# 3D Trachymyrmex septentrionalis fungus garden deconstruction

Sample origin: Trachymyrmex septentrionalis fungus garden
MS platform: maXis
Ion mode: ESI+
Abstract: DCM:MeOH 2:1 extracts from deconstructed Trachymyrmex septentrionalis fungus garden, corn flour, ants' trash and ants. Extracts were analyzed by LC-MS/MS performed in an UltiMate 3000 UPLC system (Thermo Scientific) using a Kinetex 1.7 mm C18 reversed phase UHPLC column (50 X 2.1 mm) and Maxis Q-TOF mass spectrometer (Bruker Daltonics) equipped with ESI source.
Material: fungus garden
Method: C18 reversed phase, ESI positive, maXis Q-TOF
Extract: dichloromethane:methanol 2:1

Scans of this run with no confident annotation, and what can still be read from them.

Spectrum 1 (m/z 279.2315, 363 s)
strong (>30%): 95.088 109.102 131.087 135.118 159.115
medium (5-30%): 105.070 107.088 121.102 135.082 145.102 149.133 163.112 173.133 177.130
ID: Ion formula C18H31O2+; adduct and structure open. Some main peaks are unassigned, so the spectrum may be mixed.

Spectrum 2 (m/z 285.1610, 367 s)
strong (>30%): 173.037 [C7H10O3P+]
medium (5-30%): 95.050 145.050 147.119 174.039 202.111 229.094
weak (<5%): 105.071 123.117 [C9H15+] 148.120 169.089 230.096 282.311 283.322
ID: Likely formula C15H25O3P ([M+H]+, ion C15H26O3P+). This scan alone may not settle the call.

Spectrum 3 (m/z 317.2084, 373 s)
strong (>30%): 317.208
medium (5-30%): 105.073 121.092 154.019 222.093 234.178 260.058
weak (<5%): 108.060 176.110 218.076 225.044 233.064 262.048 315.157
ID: Ion formula C18H30NaO3+; adduct and structure open. Another ion of the same compound would help confirm this.

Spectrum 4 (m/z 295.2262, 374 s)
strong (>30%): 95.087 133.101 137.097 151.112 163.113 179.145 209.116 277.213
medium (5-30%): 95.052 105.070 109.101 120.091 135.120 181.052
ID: Ion formula C18H31O3+; adduct and structure open. This scan alone may not settle the call.

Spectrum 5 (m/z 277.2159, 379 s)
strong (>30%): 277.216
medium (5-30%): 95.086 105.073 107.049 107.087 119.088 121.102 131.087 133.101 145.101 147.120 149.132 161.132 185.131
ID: Ion formula C18H29O2+; adduct and structure open. This scan alone may not settle the call.

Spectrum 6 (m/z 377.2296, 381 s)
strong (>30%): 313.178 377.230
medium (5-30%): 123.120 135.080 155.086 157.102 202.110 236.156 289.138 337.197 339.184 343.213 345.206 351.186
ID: Tentative composition C20H34NaO5+. This scan alone may not settle the call.

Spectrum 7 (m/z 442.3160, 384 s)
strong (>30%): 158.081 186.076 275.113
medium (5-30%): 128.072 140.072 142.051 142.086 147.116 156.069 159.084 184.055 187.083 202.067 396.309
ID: Ion formula C24H44NO6+; adduct and structure open. This scan alone may not settle the call.

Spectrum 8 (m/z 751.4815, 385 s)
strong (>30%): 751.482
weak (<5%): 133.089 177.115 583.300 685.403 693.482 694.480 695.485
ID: Tentative composition C36H72NaO14+. This scan alone may not settle the call.

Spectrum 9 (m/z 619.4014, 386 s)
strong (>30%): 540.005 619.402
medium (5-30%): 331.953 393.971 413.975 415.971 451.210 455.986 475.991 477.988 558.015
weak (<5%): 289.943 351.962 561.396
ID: Tentative composition C30H60NaO11+. Some main peaks are unassigned, so the spectrum may be mixed.

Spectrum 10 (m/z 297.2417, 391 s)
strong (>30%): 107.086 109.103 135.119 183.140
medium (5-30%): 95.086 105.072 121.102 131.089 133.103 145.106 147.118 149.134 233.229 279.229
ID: Likely formula C18H32O3 ([M+H]+, ion C18H33O3+).

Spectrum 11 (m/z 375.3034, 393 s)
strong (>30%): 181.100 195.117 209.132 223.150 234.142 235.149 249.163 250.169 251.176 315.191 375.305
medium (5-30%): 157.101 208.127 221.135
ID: Tentative composition C28H39+. Another ion of the same compound would help confirm this.

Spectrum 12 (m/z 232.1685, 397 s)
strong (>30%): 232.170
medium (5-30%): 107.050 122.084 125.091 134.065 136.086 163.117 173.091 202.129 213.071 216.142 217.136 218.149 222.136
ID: Ion formula C15H22NO+; adduct and structure open. This scan alone may not settle the call.

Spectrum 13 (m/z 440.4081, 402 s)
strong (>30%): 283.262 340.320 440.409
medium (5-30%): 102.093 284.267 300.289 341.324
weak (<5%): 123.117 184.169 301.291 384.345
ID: Likely formula C27H53NO3 ([M+H]+, ion C27H54NO3+).

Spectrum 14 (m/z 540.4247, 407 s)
strong (>30%): 283.264 [C18H35O2+] 340.321 [C21H42NO2+]
medium (5-30%): 102.094 123.118 [C9H15+] 284.267 341.323 366.335 540.430 [precursor]
weak (<5%): 300.287 342.329 537.609
ID: Likely formula C31H57NO6 ([M+H]+, ion C31H58NO6+).
Ranked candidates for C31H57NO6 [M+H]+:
CCCCCCCCCCCCCCCC(=O)OCCN1C(C)(C)CC(OC(=O)CCC(=O)O)CC1(C)C (in silico) 23%
none of these 77%

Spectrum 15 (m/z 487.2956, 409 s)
strong (>30%): 263.047 [C13H12O4P+] 319.108 [C17H20O4P+] 375.172 [C21H28O4P+]
medium (5-30%): 264.054 320.114 376.177 431.232
weak (<5%): 184.169 321.112 375.108 393.173 487.302 [precursor]
ID: Tentatively CC(C)(C)c1cc2c(c(C(C)(C)C)c1)OP(=O)(O)Oc1c(cc(C(C)(C)C)cc1C(C)(C)C)C2 (C29H43O4P, [M+H]+). This scan alone may not settle the call.
Ranked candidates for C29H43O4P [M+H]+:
CC(C)(C)c1cc2c(c(C(C)(C)C)c1)OP(=O)(O)Oc1c(cc(C(C)(C)C)cc1C(C)(C)C)C2 53%
none of these 47%

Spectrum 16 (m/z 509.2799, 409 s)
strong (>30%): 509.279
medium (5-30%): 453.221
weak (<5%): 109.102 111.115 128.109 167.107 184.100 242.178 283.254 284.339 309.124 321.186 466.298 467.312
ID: Tentative composition C29H43NaO4P+. Another ion of the same compound would help confirm this.

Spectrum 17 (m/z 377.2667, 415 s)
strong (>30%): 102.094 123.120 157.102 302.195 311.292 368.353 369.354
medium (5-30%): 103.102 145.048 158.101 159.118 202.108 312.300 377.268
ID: Tentative composition C21H38NaO4+. Another ion of the same compound would help confirm this. Some main peaks are unassigned, so the spectrum may be mixed.

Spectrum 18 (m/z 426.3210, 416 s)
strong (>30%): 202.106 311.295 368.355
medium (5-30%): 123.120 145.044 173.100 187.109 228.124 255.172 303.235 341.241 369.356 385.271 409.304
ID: Ion formula C24H44NO5+; adduct and structure open. Some main peaks are unassigned, so the spectrum may be mixed.

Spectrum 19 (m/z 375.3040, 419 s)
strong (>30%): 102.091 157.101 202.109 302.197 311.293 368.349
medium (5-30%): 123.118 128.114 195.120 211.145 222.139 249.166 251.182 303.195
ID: Tentative composition C28H39+. This scan alone may not settle the call. Some main peaks are unassigned, so the spectrum may be mixed.

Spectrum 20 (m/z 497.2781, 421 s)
strong (>30%): 441.217 [C20H33N4O5S+ (loss of C4H8)] 497.280 [precursor]
medium (5-30%): 442.222
weak (<5%): 102.095 253.065 309.115 311.284 365.176 368.361 385.151 443.219 483.244 494.569 495.557
ID: Tentatively Cc1c(C)c(S(=O)(=O)NC(N)=NCCCC(N)C(=O)OC(C)(C)C)c(C)c2c1OC(C)(C)CC2 (C24H40N4O5S, [M+H]+). This scan alone may not settle the call.
Ranked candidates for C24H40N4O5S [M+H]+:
Cc1c(C)c(S(=O)(=O)NC(N)=NCCCC(N)C(=O)OC(C)(C)C)c(C)c2c1OC(C)(C)CC2 54%
none of these 46%

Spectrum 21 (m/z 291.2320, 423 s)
strong (>30%): 179.107 [C11H15O2+]
medium (5-30%): 136.059 145.050 151.117 161.102 170.073 174.097 180.110 247.144 248.056 248.125 249.186 [C16H25O2+ (loss of C3H6)] 250.160 271.162
ID: Tentative composition C19H31O2+.
Ranked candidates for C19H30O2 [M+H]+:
octyl 4-tert-butylbenzoate, CCCCCCCCOC(=O)c1ccc(C(C)(C)C)cc1 14%
2-ethylhexyl 4-tert-butylbenzoate, CCCCC(CC)COC(=O)c1ccc(C(C)(C)C)cc1 8%
6-methylheptyl 4-tert-butylbenzoate, CC(C)CCCCCOC(=O)c1ccc(C(C)(C)C)cc1 7%
octyl 4-butylbenzoate, CCCCCCCCOC(=O)c1ccc(CCCC)cc1 5%
none of these 66%

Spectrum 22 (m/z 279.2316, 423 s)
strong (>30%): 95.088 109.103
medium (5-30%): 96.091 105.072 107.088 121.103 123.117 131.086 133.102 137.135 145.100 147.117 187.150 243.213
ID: Ion formula C18H31O2+; adduct and structure open. This scan alone may not settle the call. Some main peaks are unassigned, so the spectrum may be mixed.

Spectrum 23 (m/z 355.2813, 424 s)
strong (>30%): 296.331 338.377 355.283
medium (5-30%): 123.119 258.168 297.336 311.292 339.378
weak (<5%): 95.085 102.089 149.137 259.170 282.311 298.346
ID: Tentative composition C21H39O4+. This scan alone may not settle the call. Some main peaks are unassigned, so the spectrum may be mixed.

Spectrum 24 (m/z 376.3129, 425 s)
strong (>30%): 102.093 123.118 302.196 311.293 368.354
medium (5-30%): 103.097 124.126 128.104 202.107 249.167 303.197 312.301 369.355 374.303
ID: By mass alone: 123.118 C9H15+, 102.093 C5H12NO+. Formula: undetermined. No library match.

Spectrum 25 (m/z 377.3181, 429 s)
strong (>30%): 157.102 [C12H13+] 159.118 [C12H15+] 377.319 [precursor]
medium (5-30%): 102.093 121.102 [C9H13+] 149.134 158.106 160.123 171.118 [C13H15+] 183.114 237.166 [C18H21+] 253.198 311.291 368.354
ID: Tentative composition C28H41+. Another ion of the same compound would help confirm this.

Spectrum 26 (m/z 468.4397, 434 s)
strong (>30%): 311.294 [C20H39O2+] 368.351 [C23H46NO2+] 468.440 [precursor]
medium (5-30%): 102.093 312.298 328.319 369.355
weak (<5%): 123.116 184.171 329.323 370.360
ID: [M+H]+ of C29H57NO3; a weak lead is CCCCCCCCCCCCCCCCCC(=O)OCCN1C(C)(C)CC(O)CC1(C)C or something close to it. Likely class: Fatty Acyls.
Ranked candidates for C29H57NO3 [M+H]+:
CCCCCCCCCCCCCCCCCC(=O)OCCN1C(C)(C)CC(O)CC1(C)C 63%
none of these 37%

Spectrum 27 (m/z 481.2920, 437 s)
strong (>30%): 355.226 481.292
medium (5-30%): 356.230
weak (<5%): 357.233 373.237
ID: Likely formula C28H42O5 ([M+Na]+, ion C28H42NaO5+).
Ranked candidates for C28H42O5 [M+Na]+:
Chaxine B, CC(C)C(C)C=CC(C)C1CCC2C(=CC(=O)OC3(C)CCC(O)CC3=O)C(=O)CCC21C 30%
CC(C)C(C)C=CC(C)C1CCC2C(=CC(=O)OC3CCC(C)(O)C(=O)C3)C(=O)CCC21C 5%
none of these 65%

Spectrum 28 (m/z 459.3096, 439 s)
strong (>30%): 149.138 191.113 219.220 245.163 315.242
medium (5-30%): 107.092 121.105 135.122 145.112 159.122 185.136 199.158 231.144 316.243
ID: Ion formula C28H43O5+; adduct and structure open. This scan alone may not settle the call. Some main peaks are unassigned, so the spectrum may be mixed.

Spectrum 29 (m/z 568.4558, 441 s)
strong (>30%): 311.294 [C20H39O2+] 368.352 [C23H46NO2+]
medium (5-30%): 102.093 123.118 [C9H15+] 312.298 369.356 394.369 [C25H48NO2+] 568.456 [precursor]
weak (<5%): 124.122 328.321 370.357 565.645
ID: Likely formula C33H61NO6 ([M+H]+, ion C33H62NO6+).
Ranked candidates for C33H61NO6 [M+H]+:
CCCCCCCCCCCCCCCCCC(=O)OCCN1C(C)(C)CC(OC(=O)CCC(=O)O)CC1(C)C (in silico) 22%
none of these 78%
